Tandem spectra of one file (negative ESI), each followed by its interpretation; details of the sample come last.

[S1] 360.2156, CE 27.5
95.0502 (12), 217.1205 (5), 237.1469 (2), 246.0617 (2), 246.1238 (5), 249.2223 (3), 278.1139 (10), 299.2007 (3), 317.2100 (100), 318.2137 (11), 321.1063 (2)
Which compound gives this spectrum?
Neutral losses: HNCO to 317.2100. Low-mass fragments fit 95.0502 C6H7O-.

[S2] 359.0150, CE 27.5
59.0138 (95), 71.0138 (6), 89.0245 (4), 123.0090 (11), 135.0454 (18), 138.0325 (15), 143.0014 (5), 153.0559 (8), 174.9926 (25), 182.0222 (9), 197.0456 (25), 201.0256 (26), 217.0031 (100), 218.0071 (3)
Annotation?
Low-mass fragments fit 153.0559 C8H9O3-, 71.0138 C3H3O2-, 59.0138 C2H3O2-.

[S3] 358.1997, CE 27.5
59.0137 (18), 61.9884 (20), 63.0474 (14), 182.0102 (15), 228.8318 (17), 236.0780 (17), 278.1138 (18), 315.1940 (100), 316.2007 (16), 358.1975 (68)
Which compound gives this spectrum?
Candidate ion formulas, none certain: C14H33NO7P- (53% of fragment height). Neutral losses: HNCO to 315.1940. Low-mass fragments fit 59.0137 C2H3O2-.

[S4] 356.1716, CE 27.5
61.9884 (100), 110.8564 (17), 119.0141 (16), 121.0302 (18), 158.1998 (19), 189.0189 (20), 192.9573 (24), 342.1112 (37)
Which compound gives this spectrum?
Ion formula probably C17H26NO7-. Estimated probability 0.51.
Peak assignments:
121.0302 C7H5O2-

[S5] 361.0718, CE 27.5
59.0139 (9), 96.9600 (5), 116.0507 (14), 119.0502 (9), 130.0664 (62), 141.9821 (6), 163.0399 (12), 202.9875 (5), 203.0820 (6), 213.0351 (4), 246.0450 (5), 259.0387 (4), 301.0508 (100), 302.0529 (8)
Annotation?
Candidate ion formulas, none certain: C13H17N2O8S- (93% of fragment height). Neutral losses: C2H4O2 to 301.0508. Low-mass fragments fit 130.0664 C9H8N-, 116.0507 C8H6N-, 59.0139 C2H3O2-.

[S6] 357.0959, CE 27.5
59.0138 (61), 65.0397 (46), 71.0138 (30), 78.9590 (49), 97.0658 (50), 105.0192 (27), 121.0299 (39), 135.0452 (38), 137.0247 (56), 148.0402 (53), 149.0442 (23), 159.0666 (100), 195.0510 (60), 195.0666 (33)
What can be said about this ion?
Low-mass fragments fit 159.0666 C7H11O4-, 105.0192 C3H5O4-, 71.0138 C3H3O2-, 65.0397 C5H5-, 59.0138 C2H3O2-.

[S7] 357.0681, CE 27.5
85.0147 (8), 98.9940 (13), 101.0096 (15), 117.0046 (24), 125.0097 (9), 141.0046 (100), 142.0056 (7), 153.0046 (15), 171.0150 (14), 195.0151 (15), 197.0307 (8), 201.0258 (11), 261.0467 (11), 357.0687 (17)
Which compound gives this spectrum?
Neutral losses: C6H10O5 to 195.0151.

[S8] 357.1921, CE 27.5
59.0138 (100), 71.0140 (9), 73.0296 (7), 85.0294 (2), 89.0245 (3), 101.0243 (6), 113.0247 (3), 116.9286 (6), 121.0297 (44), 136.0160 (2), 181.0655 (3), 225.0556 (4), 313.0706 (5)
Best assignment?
C18H29O7-; most likely C18H30O7 as [M-H]-. No structure assigned. Estimated probability 0.71.
Peak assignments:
59.0138 C2H3O2-
71.0140 C3H3O2-
73.0296 C3H5O2-
101.0243 C4H5O3-
121.0297 C7H5O2-

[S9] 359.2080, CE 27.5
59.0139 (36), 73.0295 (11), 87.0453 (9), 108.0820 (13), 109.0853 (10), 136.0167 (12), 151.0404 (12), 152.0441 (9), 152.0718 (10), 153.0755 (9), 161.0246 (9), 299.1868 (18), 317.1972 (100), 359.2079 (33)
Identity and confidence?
Ion formula probably C18H31O7-. Estimated probability 0.59.
Peak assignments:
59.0139 C2H3O2-
73.0295 C3H5O2-
87.0453 C4H7O2-
136.0167 C7H4O3-•
151.0404 C8H7O3-
161.0246 C9H5O3- (loss of C9H26O4)
299.1868 C16H27O5- (loss of C2H4O2)
317.1972 C16H29O6- (loss of C2H2O)
359.2079 C18H31O7- (precursor)

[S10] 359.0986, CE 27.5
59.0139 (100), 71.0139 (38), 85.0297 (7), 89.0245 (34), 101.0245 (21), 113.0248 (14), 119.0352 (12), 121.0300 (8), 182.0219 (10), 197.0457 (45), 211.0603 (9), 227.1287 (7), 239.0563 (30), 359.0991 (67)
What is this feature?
Tentatively COc1cc(C(=O)OCC2OC(O)C(O)C(O)C2O)cc(OC)c1O or a related isomer (C15H20O10, [M-H]-). Estimated probability 0.64.
Peak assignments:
59.0139 C2H3O2-
71.0139 C3H3O2-
85.0297 C4H5O2-
89.0245 C3H5O3-
101.0245 C4H5O3-
113.0248 C5H5O3-
119.0352 C4H7O4-
121.0300 C7H5O2-
197.0457 C9H9O5- (loss of C6H10O5)
227.1287 C12H19O4- (loss of C3O6)
239.0563 C11H11O6- (loss of C4H8O4)
359.0991 C15H19O10- (precursor)
Chance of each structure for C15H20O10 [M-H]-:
COc1cc(C(=O)OCC2OC(O)C(O)C(O)C2O)cc(OC)c1O (0.64)
other (0.36)

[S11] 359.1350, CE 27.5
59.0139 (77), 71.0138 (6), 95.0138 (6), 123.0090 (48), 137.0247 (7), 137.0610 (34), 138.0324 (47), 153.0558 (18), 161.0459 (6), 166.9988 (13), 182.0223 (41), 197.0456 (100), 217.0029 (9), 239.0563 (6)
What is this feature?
Tentatively OCCc1ccc(OC2OC(CO)C(O)C(O)C2O)cc1 or a related isomer (C14H20O7, [M+CH3COO]-). Estimated probability 0.64.
Peak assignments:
59.0139 C2H3O2-
71.0138 C3H3O2-
95.0138 C5H3O2-
137.0247 C7H5O3-
137.0610 C8H9O2-
138.0324 C7H6O3-•
153.0558 C8H9O3-
161.0459 C6H9O5- (loss of C10H14O4)
182.0223 C8H6O5-•
197.0456 C9H9O5- (loss of C7H14O4)
239.0563 C11H11O6- (loss of C5H12O3)
Chance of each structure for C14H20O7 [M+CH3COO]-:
OCCc1ccc(OC2OC(CO)C(O)C(O)C2O)cc1 (0.64)
other (0.36)

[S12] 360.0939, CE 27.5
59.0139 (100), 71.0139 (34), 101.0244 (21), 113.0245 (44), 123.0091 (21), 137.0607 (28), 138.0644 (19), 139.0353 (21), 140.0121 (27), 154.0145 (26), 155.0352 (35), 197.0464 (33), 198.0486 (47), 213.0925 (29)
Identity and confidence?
Low-mass fragments fit 154.0145 C6H4NO4-, 113.0245 C5H5O3-, 101.0244 C4H5O3-, 71.0139 C3H3O2-, 59.0139 C2H3O2-.

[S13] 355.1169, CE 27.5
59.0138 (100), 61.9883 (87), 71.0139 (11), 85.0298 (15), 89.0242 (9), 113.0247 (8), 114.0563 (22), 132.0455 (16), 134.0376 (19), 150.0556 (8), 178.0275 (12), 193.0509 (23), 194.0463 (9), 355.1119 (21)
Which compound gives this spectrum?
Low-mass fragments fit 114.0563 C5H8NO2-, 113.0247 C5H5O3-, 89.0242 C3H5O3-, 85.0298 C4H5O2-, 71.0139 C3H3O2-, 59.0138 C2H3O2-.

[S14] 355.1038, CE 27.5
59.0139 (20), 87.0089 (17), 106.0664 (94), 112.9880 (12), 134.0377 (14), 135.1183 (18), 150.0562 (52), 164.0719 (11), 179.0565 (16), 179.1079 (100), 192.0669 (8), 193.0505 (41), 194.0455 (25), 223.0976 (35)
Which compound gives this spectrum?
Ion formula probably C16H19O9-. The call may need more than this one scan. Estimated probability 0.54.
Peak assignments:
59.0139 C2H3O2-
87.0089 C3H3O3-
112.9880 C4HO4-
134.0377 C8H6O2-•
135.1183 C10H15-
179.0565 C6H11O6- (loss of C10H8O3)
179.1079 C11H15O2- (loss of C5H4O7)
193.0505 C10H9O4- (loss of C6H10O5)
223.0976 C12H15O4- (loss of C4H4O5)

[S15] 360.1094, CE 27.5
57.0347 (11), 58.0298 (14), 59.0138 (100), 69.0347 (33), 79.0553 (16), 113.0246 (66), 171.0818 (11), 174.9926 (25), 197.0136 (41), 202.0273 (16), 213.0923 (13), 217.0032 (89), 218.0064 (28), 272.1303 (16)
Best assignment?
Low-mass fragments fit 113.0246 C5H5O3-, 79.0553 C6H7-, 69.0347 C4H5O-, 59.0138 C2H3O2-, 58.0298 C2H4NO-, 57.0347 C3H5O-.

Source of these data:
Source given for the study: Clematis chinensis
Acquired on: Q Exactive
Dataset: Reference metabolome of Clematis chinensis, several tissues, redundant spectra removed
